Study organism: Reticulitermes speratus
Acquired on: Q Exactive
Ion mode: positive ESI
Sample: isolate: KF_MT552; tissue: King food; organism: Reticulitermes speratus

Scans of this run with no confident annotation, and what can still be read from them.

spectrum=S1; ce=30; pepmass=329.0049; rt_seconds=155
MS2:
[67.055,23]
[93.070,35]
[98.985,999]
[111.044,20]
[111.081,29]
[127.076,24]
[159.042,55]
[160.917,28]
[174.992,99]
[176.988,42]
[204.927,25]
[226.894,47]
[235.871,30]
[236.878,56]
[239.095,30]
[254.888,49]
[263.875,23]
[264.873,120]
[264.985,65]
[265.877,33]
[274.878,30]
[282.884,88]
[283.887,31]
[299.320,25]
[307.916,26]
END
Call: Likely inorganic or metal-containing ion.

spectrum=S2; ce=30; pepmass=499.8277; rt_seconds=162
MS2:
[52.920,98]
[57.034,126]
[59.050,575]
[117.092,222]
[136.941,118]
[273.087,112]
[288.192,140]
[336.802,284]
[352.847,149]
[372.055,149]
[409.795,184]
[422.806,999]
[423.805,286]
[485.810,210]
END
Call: No confident formula. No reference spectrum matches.

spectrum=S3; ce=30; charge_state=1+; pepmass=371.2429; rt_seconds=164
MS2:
[55.055,31]
[69.071,134] [C5H9+]
[71.086,48] [C5H11+]
[79.055,32]
[81.071,471] [C6H9+]
[82.074,55]
[83.086,37]
[85.065,58] [C5H9O+]
[91.058,71]
[93.071,452] [C7H9+]
[95.086,219] [C7H11+]
[97.065,42] [C6H9O+]
[99.081,258] [C6H11O+]
[101.060,45] [C5H9O2+]
[109.066,103] [C7H9O+]
[111.045,44] [C6H7O2+]
[111.081,999] [C7H11O+]
[111.118,30]
[112.085,71]
[113.097,69] [C7H13O+]
[115.075,113] [C6H11O2+]
[116.079,31]
[117.091,298] [C6H13O2+]
[125.097,38]
[127.076,77] [C7H11O2+]
[129.054,38]
[133.086,50] [C6H13O3+]
[135.102,278] [C6H15O3+]
[136.105,45]
[158.043,35]
[171.101,33]
[225.149,159] [C13H21O3+]
[227.165,53] [C13H23O3+]
[248.901,164]
[266.912,128]
[271.800,38]
END
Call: Likely formula C20H34O6 ([M+H]+, ion C20H35O6+).
